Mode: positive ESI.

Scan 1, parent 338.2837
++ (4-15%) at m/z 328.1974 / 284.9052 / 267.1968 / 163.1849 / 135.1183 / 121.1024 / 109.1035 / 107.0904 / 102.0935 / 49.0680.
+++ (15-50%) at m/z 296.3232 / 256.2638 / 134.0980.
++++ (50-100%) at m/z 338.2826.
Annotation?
By mass alone: 135.1183 C10H15+, 121.1024 C9H13+, 102.0935 C5H12NO+. Formula: undetermined. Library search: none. RT = 9.0 min

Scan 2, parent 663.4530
++ (4-15%) at m/z 661.4543 / 496.3254 / 440.2018 / 327.0819 / 307.1051 / 216.9242.
+++ (15-50%) at m/z 663.4474 / 608.3929 / 607.3917 [C38H56O4P+ loss of C4H8] / 552.3309 / 496.2668.
++++ (50-100%) at m/z 551.3279 [C34H48O4P+ loss of C8H16] / 495.2655 [C30H40O4P+ loss of C12H24] / 439.2014 [C26H32O4P+].
Which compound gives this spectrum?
[M+H]+ of C42H63O4P, probably Tris(2,4-di-tert-butylphenyl)phosphate, CC(C)(C)c1ccc(OP(=O)(Oc2ccc(C(C)(C)C)cc2C(C)(C)C)Oc2ccc(C(C)(C)C)cc2C(C)(C)C)c(C(C)(C)C)c1. (p = 0.80). RT = 9.9 min.
Chance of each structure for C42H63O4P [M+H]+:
- Tris(2,4-di-tert-butylphenyl)phosphate, CC(C)(C)c1ccc(OP(=O)(Oc2ccc(C(C)(C)C)cc2C(C)(C)C)Oc2ccc(C(C)(C)C)cc2C(C)(C)C)c(C(C)(C)C)c1 (0.80)
- none of these (0.20)

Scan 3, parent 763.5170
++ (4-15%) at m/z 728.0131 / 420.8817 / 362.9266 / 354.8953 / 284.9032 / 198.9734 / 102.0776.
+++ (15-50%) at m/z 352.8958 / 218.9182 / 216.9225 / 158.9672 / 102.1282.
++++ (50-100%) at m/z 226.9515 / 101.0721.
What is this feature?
By mass alone: 102.1282 C6H16N+, 101.0721 C4H9N2O+. Formula: undetermined. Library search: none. RT = 10.0 min

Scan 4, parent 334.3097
+++ (15-50%) at m/z 317.2820 [C22H37O+ loss of NH3] / 163.1441 / 149.1320 [C11H17+ loss of C11H23NO] / 137.1315 [C10H17+ loss of C12H23NO] / 123.1177 [C9H15+] / 121.1008 [C9H13+] / 119.0862 [C9H11+] / 105.0701 [C8H9+].
++++ (50-100%) at m/z 135.1168 [C10H15+ loss of C12H25NO] / 109.1016 [C8H13+] / 107.0857 [C8H11+] / 95.0863 [C7H11+] / 93.0711 [C7H9+] / 81.0721.
Annotation?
Ion formula probably C22H40NO+. (p = 0.83). RT = 8.6 min

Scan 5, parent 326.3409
++ (4-15%) at m/z 324.2704 / 312.3240 [C20H42NO+ loss of CH2] / 285.2982 / 283.1464 / 279.1399 / 173.1684 / 156.1311 / 131.1263 / 123.1014 / 102.0911 [C5H12NO+] / 88.0816 / 81.0724.
++++ (50-100%) at m/z 326.3416 [C21H44NO+ (precursor)] / 284.2940 [C18H38NO+ loss of C3H6].
Best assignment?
Ion formula probably C21H44NO+. (p = 0.63). RT = 9.0 min

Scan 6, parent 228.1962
++ (4-15%) at m/z 147.1181 [C11H15+ loss of C2H11NO2] / 133.0995 / 107.0859 [C8H11+ loss of C5H15NO2] / 94.0758 / 77.0393 [C6H5+ loss of C7H21NO2].
+++ (15-50%) at m/z 131.0853 / 119.0857 [C9H11+ loss of C4H15NO2] / 105.0706 [C8H9+ loss of C5H17NO2] / 93.0715 [C7H9+ loss of C6H17NO2] / 91.0556 [C7H7+ loss of C6H19NO2] / 81.0735 / 79.0557 [C6H7+ loss of C7H19NO2].
++++ (50-100%) at m/z 109.1017 [C8H13+ loss of C5H13NO2] / 95.0869 [C7H11+ loss of C6H15NO2].
Best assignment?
Likely formula C13H22O2 ([M+NH4]+, ion C13H26NO2+). (p = 0.84). RT = 8.6 min

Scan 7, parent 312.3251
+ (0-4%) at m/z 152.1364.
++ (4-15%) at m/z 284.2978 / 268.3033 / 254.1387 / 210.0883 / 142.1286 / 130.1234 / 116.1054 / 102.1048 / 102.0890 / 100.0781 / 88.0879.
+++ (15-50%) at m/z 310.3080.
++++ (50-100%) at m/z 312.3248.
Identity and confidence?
Ion formula probably C20H42NO+. This scan alone may not settle the call. RT = 8.9 min

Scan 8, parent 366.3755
+++ (15-50%) at m/z 125.0950 [C8H13O+] / 114.0934 [C6H12NO+] / 111.1190 [C8H15+] / 100.0764 [C5H10NO+].
++++ (50-100%) at m/z 366.3761 [C24H48NO+ (precursor)] / 349.3482 [C24H45O+ loss of NH3] / 331.3371 [C24H43+ loss of H2O + NH3] / 149.1339 [C11H17+] / 135.1192 / 121.1029 [C9H13+] / 111.0814 [C7H11O+] / 109.1022 [C8H13+] / 107.0876 [C8H11+] / 95.0884.
What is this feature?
Tentatively the lipid FA 24:1 amide (C24H47NO, [M+H]+). (p = 0.52). RT = 9.4 min

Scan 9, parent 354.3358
+++ (15-50%) at m/z 301.2887 [C22H37+ loss of 2 H2O + NH3] / 212.2003 [C13H26NO+ loss of C9H18O] / 175.1453 / 137.1312 [C10H17+] / 133.1020 [C10H13+] / 123.1153 / 119.0870 [C9H11+] / 111.1184 [C8H15+] / 111.0830 / 107.0865 [C8H11+] / 97.0662 [C6H9O+] / 81.0714 [C6H9+].
++++ (50-100%) at m/z 109.1010 [C8H13+] / 95.0870 [C7H11+].
What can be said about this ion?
Likely formula C22H43NO2 ([M+H]+, ion C22H44NO2+). (p = 0.70). RT = 8.5 min

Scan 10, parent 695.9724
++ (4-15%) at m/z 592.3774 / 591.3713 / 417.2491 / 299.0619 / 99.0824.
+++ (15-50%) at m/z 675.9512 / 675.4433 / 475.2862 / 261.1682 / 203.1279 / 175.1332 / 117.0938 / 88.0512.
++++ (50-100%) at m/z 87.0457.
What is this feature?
By mass alone: 99.0824 C6H11O+, 87.0457 C4H7O2+. Formula: undetermined. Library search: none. RT = 9.1 min

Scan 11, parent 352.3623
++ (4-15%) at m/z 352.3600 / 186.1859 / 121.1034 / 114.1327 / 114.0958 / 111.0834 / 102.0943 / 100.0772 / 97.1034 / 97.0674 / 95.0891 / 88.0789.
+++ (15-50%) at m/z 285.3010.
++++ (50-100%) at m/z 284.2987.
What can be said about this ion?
Neutral losses: C5H8 to 284.2987. By mass alone: 121.1034 C9H13+, 97.1034 C7H13+. Formula: undetermined. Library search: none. RT = 9.3 min

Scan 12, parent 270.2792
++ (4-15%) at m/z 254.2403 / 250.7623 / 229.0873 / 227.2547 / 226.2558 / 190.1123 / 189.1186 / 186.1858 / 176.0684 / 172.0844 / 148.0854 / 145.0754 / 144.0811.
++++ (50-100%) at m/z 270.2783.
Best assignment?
Ion formula probably C17H36NO+. RT = 8.6 min

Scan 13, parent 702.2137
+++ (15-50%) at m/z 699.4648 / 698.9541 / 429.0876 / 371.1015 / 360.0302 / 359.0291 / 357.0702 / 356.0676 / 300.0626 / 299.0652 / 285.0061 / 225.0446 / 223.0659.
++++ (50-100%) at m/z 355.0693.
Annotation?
Likely siloxane background ion. (p = 0.95). RT = 9.1 min

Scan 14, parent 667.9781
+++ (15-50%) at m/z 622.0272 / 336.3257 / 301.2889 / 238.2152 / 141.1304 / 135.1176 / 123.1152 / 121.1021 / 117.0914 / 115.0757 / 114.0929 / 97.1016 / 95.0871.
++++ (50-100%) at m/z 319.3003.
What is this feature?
By mass alone: 121.1021 C9H13+, 97.1016 C7H13+, 95.0871 C7H11+. Formula: undetermined. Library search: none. RT = 8.8 min

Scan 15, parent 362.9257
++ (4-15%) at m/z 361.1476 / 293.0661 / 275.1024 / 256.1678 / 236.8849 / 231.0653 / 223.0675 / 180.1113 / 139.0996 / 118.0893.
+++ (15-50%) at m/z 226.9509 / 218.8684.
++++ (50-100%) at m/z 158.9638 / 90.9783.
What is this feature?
Likely inorganic or metal-containing ion. This scan alone may not settle the call. (p = 0.76). RT = 10.0 min

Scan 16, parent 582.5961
++ (4-15%) at m/z 560.3876 / 538.5399 / 537.5364 [C34H69N2O2+ loss of C2H7N] / 309.3326 / 300.3190 / 285.0503 / 269.8661 / 198.8589 / 184.8861 / 158.9703.
+++ (15-50%) at m/z 283.2830 / 281.2977 [C18H37N2+].
++++ (50-100%) at m/z 299.3058 [C18H39N2O+] / 282.2794 [C18H36NO+].
Annotation?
[M+NH4]+ of C36H72N2O2; a weak lead is N-[2-(hexadecanoylamino)ethyl]octadecanamide, CCCCCCCCCCCCCCCCCC(=O)NCCNC(=O)CCCCCCCCCCCCCCC or something close to it. This scan alone may not settle the call. (p = 0.59). RT = 9.9 min.
Chance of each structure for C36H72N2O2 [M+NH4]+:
- N-[2-(hexadecanoylamino)ethyl]octadecanamide, CCCCCCCCCCCCCCCCCC(=O)NCCNC(=O)CCCCCCCCCCCCCCC (0.59)
- none of these (0.41)

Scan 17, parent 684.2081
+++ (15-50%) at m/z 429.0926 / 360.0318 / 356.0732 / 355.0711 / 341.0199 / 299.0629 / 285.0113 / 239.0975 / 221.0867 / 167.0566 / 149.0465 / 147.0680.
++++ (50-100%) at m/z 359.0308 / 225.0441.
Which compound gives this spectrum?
Likely siloxane background ion. (p = 0.95). RT = 9.8 min

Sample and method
Acquired on: maxis
Preparation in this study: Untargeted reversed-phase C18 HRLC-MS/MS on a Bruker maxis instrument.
Run details: medium: RPMI; run type: medium control
Title: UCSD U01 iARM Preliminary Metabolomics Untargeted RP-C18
